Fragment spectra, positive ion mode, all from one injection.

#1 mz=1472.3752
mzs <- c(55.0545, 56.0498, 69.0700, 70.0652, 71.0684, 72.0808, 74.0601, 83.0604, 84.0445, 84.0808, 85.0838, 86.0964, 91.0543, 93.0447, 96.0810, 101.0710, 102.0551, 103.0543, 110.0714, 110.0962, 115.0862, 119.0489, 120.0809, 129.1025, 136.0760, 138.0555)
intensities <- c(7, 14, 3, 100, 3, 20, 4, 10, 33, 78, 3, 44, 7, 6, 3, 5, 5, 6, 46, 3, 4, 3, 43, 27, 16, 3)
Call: By mass alone: 136.0760 C8H10NO+, 129.1025 C6H13N2O+, 120.0809 C8H10N+, 110.0714 C5H8N3+, 103.0543 C8H7+, 102.0551 C4H8NO2+, 93.0447 C5H5N2+, 91.0543 C7H7+, 86.0964 C5H12N+, 84.0808 C5H10N+, 84.0445 C4H6NO+, 83.0604 C4H7N2+, 72.0808 C4H10N+, 70.0652 C4H8N+, 56.0498 C3H6N+, 55.0545 C4H7+. Commonly read as 136.0760 (tyrosine immonium), 120.0809 (phenylalanine immonium), 110.0714 (histidine immonium), though other structures fit. RT = 5.3 min

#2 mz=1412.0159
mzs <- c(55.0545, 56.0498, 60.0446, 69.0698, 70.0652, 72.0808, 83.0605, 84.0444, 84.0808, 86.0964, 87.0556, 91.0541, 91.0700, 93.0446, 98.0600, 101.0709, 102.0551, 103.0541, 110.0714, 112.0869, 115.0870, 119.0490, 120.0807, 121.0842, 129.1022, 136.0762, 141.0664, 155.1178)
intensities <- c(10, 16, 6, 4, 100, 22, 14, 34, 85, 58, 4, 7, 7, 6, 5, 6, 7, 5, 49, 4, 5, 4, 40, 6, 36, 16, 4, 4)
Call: By mass alone: 136.0762 C8H10NO+, 129.1022 C6H13N2O+, 120.0807 C8H10N+, 115.0870 C5H11N2O+, 110.0714 C5H8N3+, 102.0551 C4H8NO2+, 101.0709 C4H9N2O+, 93.0446 C5H5N2+, 91.0541 C7H7+, 86.0964 C5H12N+, 84.0808 C5H10N+, 84.0444 C4H6NO+, 83.0605 C4H7N2+, 72.0808 C4H10N+, 70.0652 C4H8N+, 60.0446 C2H6NO+, 56.0498 C3H6N+, 55.0545 C4H7+. Commonly read as 136.0762 (tyrosine immonium), 120.0807 (phenylalanine immonium), 110.0714 (histidine immonium), though other structures fit. RT = 5.4 min

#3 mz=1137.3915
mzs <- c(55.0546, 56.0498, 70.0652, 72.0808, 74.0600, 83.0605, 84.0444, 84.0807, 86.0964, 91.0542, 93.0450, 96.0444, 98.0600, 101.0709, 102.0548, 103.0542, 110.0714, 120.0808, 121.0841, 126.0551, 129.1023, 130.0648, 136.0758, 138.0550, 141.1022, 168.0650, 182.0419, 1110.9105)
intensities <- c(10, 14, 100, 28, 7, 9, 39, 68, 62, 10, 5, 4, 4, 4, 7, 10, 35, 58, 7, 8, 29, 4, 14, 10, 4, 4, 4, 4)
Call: By mass alone: 138.0550 C7H8NO2+, 136.0758 C8H10NO+, 129.1023 C6H13N2O+, 126.0551 C6H8NO2+, 120.0808 C8H10N+, 110.0714 C5H8N3+, 103.0542 C8H7+, 102.0548 C4H8NO2+, 91.0542 C7H7+, 86.0964 C5H12N+, 84.0807 C5H10N+, 84.0444 C4H6NO+, 83.0605 C4H7N2+, 74.0600 C3H8NO+, 72.0808 C4H10N+, 70.0652 C4H8N+, 56.0498 C3H6N+, 55.0546 C4H7+. Commonly read as 120.0808 (phenylalanine immonium), 110.0714 (histidine immonium), 86.0964 (leucine or isoleucine immonium), though other structures fit. RT = 5.4 min

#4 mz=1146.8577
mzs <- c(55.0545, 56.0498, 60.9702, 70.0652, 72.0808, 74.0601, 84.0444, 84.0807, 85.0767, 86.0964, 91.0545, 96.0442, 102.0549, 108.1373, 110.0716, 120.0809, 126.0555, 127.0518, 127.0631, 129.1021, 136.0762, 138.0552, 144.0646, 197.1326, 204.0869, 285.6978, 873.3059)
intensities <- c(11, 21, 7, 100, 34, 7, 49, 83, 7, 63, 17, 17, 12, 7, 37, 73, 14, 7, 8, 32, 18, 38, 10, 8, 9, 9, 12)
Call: By mass alone: 138.0552 C7H8NO2+, 136.0762 C8H10NO+, 129.1021 C6H13N2O+, 126.0555 C6H8NO2+, 120.0809 C8H10N+, 110.0716 C5H8N3+, 102.0549 C4H8NO2+, 96.0442 C5H6NO+, 91.0545 C7H7+, 86.0964 C5H12N+, 84.0807 C5H10N+, 84.0444 C4H6NO+, 74.0601 C3H8NO+, 72.0808 C4H10N+, 70.0652 C4H8N+, 56.0498 C3H6N+, 55.0545 C4H7+. Commonly read as 136.0762 (tyrosine immonium), 120.0809 (phenylalanine immonium), 110.0716 (histidine immonium), though other structures fit. RT = 5.3 min

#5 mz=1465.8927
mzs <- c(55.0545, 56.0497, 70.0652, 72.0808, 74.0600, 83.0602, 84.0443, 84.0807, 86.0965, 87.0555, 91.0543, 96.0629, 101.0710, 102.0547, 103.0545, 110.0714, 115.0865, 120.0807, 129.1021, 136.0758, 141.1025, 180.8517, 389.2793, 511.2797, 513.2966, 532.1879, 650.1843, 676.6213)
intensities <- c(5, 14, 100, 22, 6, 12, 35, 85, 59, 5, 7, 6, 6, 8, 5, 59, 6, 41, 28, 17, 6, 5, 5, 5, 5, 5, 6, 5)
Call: By mass alone: 141.1025 C7H13N2O+, 136.0758 C8H10NO+, 129.1021 C6H13N2O+, 120.0807 C8H10N+, 115.0865 C5H11N2O+, 110.0714 C5H8N3+, 102.0547 C4H8NO2+, 101.0710 C4H9N2O+, 91.0543 C7H7+, 86.0965 C5H12N+, 84.0807 C5H10N+, 84.0443 C4H6NO+, 83.0602 C4H7N2+, 74.0600 C3H8NO+, 72.0808 C4H10N+, 70.0652 C4H8N+, 56.0497 C3H6N+. Commonly read as 136.0758 (tyrosine immonium), 120.0807 (phenylalanine immonium), 110.0714 (histidine immonium), though other structures fit. RT = 5.4 min

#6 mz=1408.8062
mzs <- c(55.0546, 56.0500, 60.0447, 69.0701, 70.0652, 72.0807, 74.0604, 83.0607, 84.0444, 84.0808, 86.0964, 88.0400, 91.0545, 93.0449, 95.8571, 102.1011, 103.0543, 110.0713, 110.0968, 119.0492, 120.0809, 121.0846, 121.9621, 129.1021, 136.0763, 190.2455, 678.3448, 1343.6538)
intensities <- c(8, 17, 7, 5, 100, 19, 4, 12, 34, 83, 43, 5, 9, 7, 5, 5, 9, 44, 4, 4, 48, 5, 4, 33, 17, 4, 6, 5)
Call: By mass alone: 129.1021 C6H13N2O+, 120.0809 C8H10N+, 110.0713 C5H8N3+, 103.0543 C8H7+, 93.0449 C5H5N2+, 91.0545 C7H7+, 86.0964 C5H12N+, 84.0808 C5H10N+, 84.0444 C4H6NO+, 83.0607 C4H7N2+, 72.0807 C4H10N+, 70.0652 C4H8N+, 69.0701 C5H9+, 60.0447 C2H6NO+, 56.0500 C3H6N+, 55.0546 C4H7+. Commonly read as 120.0809 (phenylalanine immonium), 110.0713 (histidine immonium), 86.0964 (leucine or isoleucine immonium), though other structures fit. RT = 5.4 min

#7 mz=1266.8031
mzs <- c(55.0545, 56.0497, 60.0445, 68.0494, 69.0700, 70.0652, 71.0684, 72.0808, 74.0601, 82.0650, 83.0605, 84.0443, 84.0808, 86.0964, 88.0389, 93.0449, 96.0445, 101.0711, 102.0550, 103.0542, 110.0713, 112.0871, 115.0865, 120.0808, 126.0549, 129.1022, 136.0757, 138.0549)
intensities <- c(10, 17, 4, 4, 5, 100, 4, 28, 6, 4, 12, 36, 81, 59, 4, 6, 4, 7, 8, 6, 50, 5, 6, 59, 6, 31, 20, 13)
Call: By mass alone: 138.0549 C7H8NO2+, 136.0757 C8H10NO+, 129.1022 C6H13N2O+, 126.0549 C6H8NO2+, 120.0808 C8H10N+, 115.0865 C5H11N2O+, 110.0713 C5H8N3+, 103.0542 C8H7+, 102.0550 C4H8NO2+, 101.0711 C4H9N2O+, 93.0449 C5H5N2+, 86.0964 C5H12N+, 84.0808 C5H10N+, 84.0443 C4H6NO+, 83.0605 C4H7N2+, 74.0601 C3H8NO+, 72.0808 C4H10N+, 70.0652 C4H8N+, 69.0700 C5H9+, 56.0497 C3H6N+, 55.0545 C4H7+. Commonly read as 136.0757 (tyrosine immonium), 120.0808 (phenylalanine immonium), 110.0713 (histidine immonium), though other structures fit. RT = 5.3 min

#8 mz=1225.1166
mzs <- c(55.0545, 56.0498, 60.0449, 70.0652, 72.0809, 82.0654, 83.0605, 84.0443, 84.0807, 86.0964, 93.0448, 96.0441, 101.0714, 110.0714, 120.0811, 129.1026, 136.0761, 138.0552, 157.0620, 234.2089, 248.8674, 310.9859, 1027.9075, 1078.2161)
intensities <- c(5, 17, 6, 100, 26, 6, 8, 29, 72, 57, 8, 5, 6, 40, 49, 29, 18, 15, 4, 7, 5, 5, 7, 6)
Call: By mass alone: 138.0552 C7H8NO2+, 136.0761 C8H10NO+, 129.1026 C6H13N2O+, 120.0811 C8H10N+, 110.0714 C5H8N3+, 101.0714 C4H9N2O+, 93.0448 C5H5N2+, 86.0964 C5H12N+, 84.0807 C5H10N+, 84.0443 C4H6NO+, 83.0605 C4H7N2+, 82.0654 C5H8N+, 72.0809 C4H10N+, 70.0652 C4H8N+, 60.0449 C2H6NO+, 56.0498 C3H6N+, 55.0545 C4H7+. Commonly read as 136.0761 (tyrosine immonium), 120.0811 (phenylalanine immonium), 110.0714 (histidine immonium), though other structures fit. RT = 5.4 min

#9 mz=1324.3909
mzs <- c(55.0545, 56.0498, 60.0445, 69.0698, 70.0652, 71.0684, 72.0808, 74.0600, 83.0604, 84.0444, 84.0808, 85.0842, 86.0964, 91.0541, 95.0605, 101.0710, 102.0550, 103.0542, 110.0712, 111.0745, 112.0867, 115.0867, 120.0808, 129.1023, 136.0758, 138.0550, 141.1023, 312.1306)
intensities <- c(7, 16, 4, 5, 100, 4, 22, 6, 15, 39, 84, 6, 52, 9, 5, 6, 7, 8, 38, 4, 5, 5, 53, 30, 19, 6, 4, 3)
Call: By mass alone: 138.0550 C7H8NO2+, 136.0758 C8H10NO+, 129.1023 C6H13N2O+, 120.0808 C8H10N+, 115.0867 C5H11N2O+, 112.0867 C5H10N3+, 110.0712 C5H8N3+, 103.0542 C8H7+, 102.0550 C4H8NO2+, 101.0710 C4H9N2O+, 91.0541 C7H7+, 86.0964 C5H12N+, 84.0808 C5H10N+, 84.0444 C4H6NO+, 83.0604 C4H7N2+, 74.0600 C3H8NO+, 72.0808 C4H10N+, 70.0652 C4H8N+, 56.0498 C3H6N+, 55.0545 C4H7+. Commonly read as 136.0758 (tyrosine immonium), 120.0808 (phenylalanine immonium), 110.0712 (histidine immonium), though other structures fit. RT = 5.3 min

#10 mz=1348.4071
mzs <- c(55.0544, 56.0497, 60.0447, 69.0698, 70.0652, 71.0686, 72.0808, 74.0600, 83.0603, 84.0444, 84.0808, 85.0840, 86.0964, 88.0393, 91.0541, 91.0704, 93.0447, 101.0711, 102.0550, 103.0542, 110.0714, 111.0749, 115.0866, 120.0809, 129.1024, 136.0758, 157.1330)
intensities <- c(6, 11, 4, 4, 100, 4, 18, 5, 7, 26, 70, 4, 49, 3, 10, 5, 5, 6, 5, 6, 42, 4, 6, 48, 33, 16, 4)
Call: By mass alone: 136.0758 C8H10NO+, 129.1024 C6H13N2O+, 120.0809 C8H10N+, 115.0866 C5H11N2O+, 110.0714 C5H8N3+, 103.0542 C8H7+, 102.0550 C4H8NO2+, 101.0711 C4H9N2O+, 91.0541 C7H7+, 86.0964 C5H12N+, 84.0808 C5H10N+, 84.0444 C4H6NO+, 83.0603 C4H7N2+, 74.0600 C3H8NO+, 72.0808 C4H10N+, 70.0652 C4H8N+, 56.0497 C3H6N+, 55.0544 C4H7+. Commonly read as 136.0758 (tyrosine immonium), 120.0809 (phenylalanine immonium), 110.0714 (histidine immonium), though other structures fit. RT = 5.4 min

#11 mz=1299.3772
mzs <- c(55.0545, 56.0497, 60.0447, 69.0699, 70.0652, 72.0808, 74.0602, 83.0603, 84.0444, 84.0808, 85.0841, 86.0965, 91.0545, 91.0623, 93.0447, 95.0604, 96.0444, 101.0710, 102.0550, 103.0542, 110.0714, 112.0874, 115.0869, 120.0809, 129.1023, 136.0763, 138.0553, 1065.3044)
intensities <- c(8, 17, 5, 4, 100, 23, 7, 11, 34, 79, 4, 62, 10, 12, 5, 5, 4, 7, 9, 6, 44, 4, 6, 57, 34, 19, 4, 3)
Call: By mass alone: 129.1023 C6H13N2O+, 120.0809 C8H10N+, 115.0869 C5H11N2O+, 110.0714 C5H8N3+, 103.0542 C8H7+, 102.0550 C4H8NO2+, 101.0710 C4H9N2O+, 91.0545 C7H7+, 86.0965 C5H12N+, 84.0808 C5H10N+, 84.0444 C4H6NO+, 83.0603 C4H7N2+, 74.0602 C3H8NO+, 72.0808 C4H10N+, 70.0652 C4H8N+, 56.0497 C3H6N+, 55.0545 C4H7+. Commonly read as 120.0809 (phenylalanine immonium), 110.0714 (histidine immonium), 86.0965 (leucine or isoleucine immonium), though other structures fit. RT = 5.4 min

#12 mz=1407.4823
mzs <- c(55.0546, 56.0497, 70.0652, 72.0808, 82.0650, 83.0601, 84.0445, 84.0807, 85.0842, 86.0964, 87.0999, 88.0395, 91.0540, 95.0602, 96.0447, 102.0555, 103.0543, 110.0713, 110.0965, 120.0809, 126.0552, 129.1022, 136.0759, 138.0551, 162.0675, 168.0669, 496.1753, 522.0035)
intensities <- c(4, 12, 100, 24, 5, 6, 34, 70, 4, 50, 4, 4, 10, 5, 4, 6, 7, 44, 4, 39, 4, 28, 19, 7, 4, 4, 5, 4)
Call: By mass alone: 138.0551 C7H8NO2+, 136.0759 C8H10NO+, 129.1022 C6H13N2O+, 120.0809 C8H10N+, 110.0713 C5H8N3+, 103.0543 C8H7+, 102.0555 C4H8NO2+, 95.0602 C5H7N2+, 91.0540 C7H7+, 86.0964 C5H12N+, 84.0807 C5H10N+, 84.0445 C4H6NO+, 83.0601 C4H7N2+, 82.0650 C5H8N+, 72.0808 C4H10N+, 70.0652 C4H8N+, 56.0497 C3H6N+. Commonly read as 136.0759 (tyrosine immonium), 120.0809 (phenylalanine immonium), 110.0713 (histidine immonium), though other structures fit. RT = 5.3 min

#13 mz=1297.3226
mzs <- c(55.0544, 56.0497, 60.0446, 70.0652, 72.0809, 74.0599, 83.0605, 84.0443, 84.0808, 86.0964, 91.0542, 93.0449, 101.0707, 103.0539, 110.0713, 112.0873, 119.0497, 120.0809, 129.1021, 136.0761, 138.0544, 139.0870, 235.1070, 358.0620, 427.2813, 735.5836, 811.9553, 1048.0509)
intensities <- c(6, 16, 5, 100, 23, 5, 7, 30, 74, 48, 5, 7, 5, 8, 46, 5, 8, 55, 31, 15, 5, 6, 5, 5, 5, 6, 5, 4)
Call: By mass alone: 139.0870 C7H11N2O+, 136.0761 C8H10NO+, 129.1021 C6H13N2O+, 120.0809 C8H10N+, 112.0873 C5H10N3+, 110.0713 C5H8N3+, 103.0539 C8H7+, 101.0707 C4H9N2O+, 93.0449 C5H5N2+, 91.0542 C7H7+, 86.0964 C5H12N+, 84.0808 C5H10N+, 84.0443 C4H6NO+, 83.0605 C4H7N2+, 74.0599 C3H8NO+, 72.0809 C4H10N+, 70.0652 C4H8N+, 56.0497 C3H6N+, 55.0544 C4H7+. Commonly read as 120.0809 (phenylalanine immonium), 110.0713 (histidine immonium), 86.0964 (leucine or isoleucine immonium), though other structures fit. RT = 5.4 min

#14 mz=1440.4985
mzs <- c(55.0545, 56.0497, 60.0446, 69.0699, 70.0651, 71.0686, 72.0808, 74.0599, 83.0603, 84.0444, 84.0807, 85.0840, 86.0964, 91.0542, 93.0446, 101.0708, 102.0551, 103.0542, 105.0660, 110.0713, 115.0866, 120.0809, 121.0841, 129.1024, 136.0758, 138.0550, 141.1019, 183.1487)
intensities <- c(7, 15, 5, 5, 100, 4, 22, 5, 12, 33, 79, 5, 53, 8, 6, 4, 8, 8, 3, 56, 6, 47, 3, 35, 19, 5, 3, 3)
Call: By mass alone: 138.0550 C7H8NO2+, 136.0758 C8H10NO+, 129.1024 C6H13N2O+, 120.0809 C8H10N+, 115.0866 C5H11N2O+, 110.0713 C5H8N3+, 103.0542 C8H7+, 102.0551 C4H8NO2+, 93.0446 C5H5N2+, 91.0542 C7H7+, 86.0964 C5H12N+, 84.0807 C5H10N+, 84.0444 C4H6NO+, 83.0603 C4H7N2+, 74.0599 C3H8NO+, 72.0808 C4H10N+, 70.0651 C4H8N+, 60.0446 C2H6NO+, 56.0497 C3H6N+, 55.0545 C4H7+. Commonly read as 136.0758 (tyrosine immonium), 120.0809 (phenylalanine immonium), 110.0713 (histidine immonium), though other structures fit. RT = 5.3 min

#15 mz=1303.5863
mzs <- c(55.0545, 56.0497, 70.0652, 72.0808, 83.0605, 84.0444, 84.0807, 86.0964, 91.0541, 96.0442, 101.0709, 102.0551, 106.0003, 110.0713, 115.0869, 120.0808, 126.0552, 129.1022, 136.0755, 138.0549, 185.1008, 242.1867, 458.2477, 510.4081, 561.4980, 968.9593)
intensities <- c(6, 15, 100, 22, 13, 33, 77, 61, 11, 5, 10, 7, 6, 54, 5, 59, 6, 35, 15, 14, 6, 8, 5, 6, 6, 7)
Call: By mass alone: 138.0549 C7H8NO2+, 136.0755 C8H10NO+, 129.1022 C6H13N2O+, 126.0552 C6H8NO2+, 120.0808 C8H10N+, 115.0869 C5H11N2O+, 110.0713 C5H8N3+, 102.0551 C4H8NO2+, 101.0709 C4H9N2O+, 96.0442 C5H6NO+, 91.0541 C7H7+, 86.0964 C5H12N+, 84.0807 C5H10N+, 84.0444 C4H6NO+, 83.0605 C4H7N2+, 72.0808 C4H10N+, 70.0652 C4H8N+, 56.0497 C3H6N+, 55.0545 C4H7+. Commonly read as 136.0755 (tyrosine immonium), 120.0808 (phenylalanine immonium), 110.0713 (histidine immonium), though other structures fit. RT = 5.3 min

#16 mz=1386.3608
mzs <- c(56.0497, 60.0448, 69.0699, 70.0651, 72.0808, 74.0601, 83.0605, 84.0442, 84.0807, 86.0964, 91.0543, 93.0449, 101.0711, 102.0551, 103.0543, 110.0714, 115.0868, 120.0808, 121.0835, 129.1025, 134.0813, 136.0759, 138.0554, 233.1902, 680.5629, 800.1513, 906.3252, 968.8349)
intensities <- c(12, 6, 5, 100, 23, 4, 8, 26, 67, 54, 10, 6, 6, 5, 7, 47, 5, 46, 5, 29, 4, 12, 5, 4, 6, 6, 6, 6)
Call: By mass alone: 138.0554 C7H8NO2+, 136.0759 C8H10NO+, 129.1025 C6H13N2O+, 120.0808 C8H10N+, 110.0714 C5H8N3+, 103.0543 C8H7+, 101.0711 C4H9N2O+, 93.0449 C5H5N2+, 91.0543 C7H7+, 86.0964 C5H12N+, 84.0807 C5H10N+, 84.0442 C4H6NO+, 83.0605 C4H7N2+, 72.0808 C4H10N+, 70.0651 C4H8N+, 60.0448 C2H6NO+, 56.0497 C3H6N+. Commonly read as 120.0808 (phenylalanine immonium), 110.0714 (histidine immonium), 86.0964 (leucine or isoleucine immonium), though other structures fit. RT = 5.3 min

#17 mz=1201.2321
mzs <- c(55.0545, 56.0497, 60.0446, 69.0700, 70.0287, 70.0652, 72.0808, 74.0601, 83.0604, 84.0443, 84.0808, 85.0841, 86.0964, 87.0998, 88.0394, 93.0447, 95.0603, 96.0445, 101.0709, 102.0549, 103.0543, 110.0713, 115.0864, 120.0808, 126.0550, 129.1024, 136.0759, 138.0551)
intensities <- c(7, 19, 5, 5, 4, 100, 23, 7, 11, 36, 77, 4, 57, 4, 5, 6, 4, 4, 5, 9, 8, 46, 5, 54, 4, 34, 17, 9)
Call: By mass alone: 138.0551 C7H8NO2+, 136.0759 C8H10NO+, 129.1024 C6H13N2O+, 120.0808 C8H10N+, 110.0713 C5H8N3+, 103.0543 C8H7+, 102.0549 C4H8NO2+, 101.0709 C4H9N2O+, 93.0447 C5H5N2+, 86.0964 C5H12N+, 84.0808 C5H10N+, 84.0443 C4H6NO+, 83.0604 C4H7N2+, 74.0601 C3H8NO+, 72.0808 C4H10N+, 70.0652 C4H8N+, 60.0446 C2H6NO+, 56.0497 C3H6N+, 55.0545 C4H7+. Commonly read as 136.0759 (tyrosine immonium), 120.0808 (phenylalanine immonium), 110.0713 (histidine immonium), though other structures fit. RT = 5.3 min

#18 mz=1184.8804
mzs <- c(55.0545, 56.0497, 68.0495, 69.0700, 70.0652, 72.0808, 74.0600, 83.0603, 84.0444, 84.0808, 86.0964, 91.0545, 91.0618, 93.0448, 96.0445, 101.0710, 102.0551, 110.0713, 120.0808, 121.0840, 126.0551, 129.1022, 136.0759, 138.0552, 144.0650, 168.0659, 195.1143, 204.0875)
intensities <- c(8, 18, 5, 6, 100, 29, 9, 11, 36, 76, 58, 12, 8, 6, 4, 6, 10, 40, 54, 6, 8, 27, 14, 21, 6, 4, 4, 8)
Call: By mass alone: 144.0650 C6H10NO3+, 138.0552 C7H8NO2+, 136.0759 C8H10NO+, 129.1022 C6H13N2O+, 126.0551 C6H8NO2+, 120.0808 C8H10N+, 110.0713 C5H8N3+, 102.0551 C4H8NO2+, 101.0710 C4H9N2O+, 93.0448 C5H5N2+, 91.0545 C7H7+, 86.0964 C5H12N+, 84.0808 C5H10N+, 84.0444 C4H6NO+, 83.0603 C4H7N2+, 74.0600 C3H8NO+, 72.0808 C4H10N+, 70.0652 C4H8N+, 69.0700 C5H9+, 68.0495 C4H6N+, 56.0497 C3H6N+, 55.0545 C4H7+. Commonly read as 120.0808 (phenylalanine immonium), 110.0713 (histidine immonium), 86.0964 (leucine or isoleucine immonium), though other structures fit. RT = 5.3 min

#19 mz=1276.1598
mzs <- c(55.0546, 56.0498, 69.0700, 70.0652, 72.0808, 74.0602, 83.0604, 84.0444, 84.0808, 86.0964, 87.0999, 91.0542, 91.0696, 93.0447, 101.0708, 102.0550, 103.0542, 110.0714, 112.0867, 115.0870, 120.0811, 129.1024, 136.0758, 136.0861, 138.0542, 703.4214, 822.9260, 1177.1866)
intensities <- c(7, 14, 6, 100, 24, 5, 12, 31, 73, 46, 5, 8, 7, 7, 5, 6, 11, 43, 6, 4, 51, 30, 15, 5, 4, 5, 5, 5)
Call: By mass alone: 136.0758 C8H10NO+, 129.1024 C6H13N2O+, 120.0811 C8H10N+, 112.0867 C5H10N3+, 110.0714 C5H8N3+, 103.0542 C8H7+, 102.0550 C4H8NO2+, 101.0708 C4H9N2O+, 93.0447 C5H5N2+, 91.0542 C7H7+, 86.0964 C5H12N+, 84.0808 C5H10N+, 84.0444 C4H6NO+, 83.0604 C4H7N2+, 72.0808 C4H10N+, 70.0652 C4H8N+, 69.0700 C5H9+, 56.0498 C3H6N+, 55.0546 C4H7+. Commonly read as 136.0758 (tyrosine immonium), 120.0811 (phenylalanine immonium), 110.0714 (histidine immonium), though other structures fit. RT = 5.4 min

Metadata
Source: Mus musculus
Mass spectrometer: Q Exactive
Run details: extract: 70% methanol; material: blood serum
Study: BAAT knockout mouse metabolome
Tags: Mouse, bile acid, BAAT
Repository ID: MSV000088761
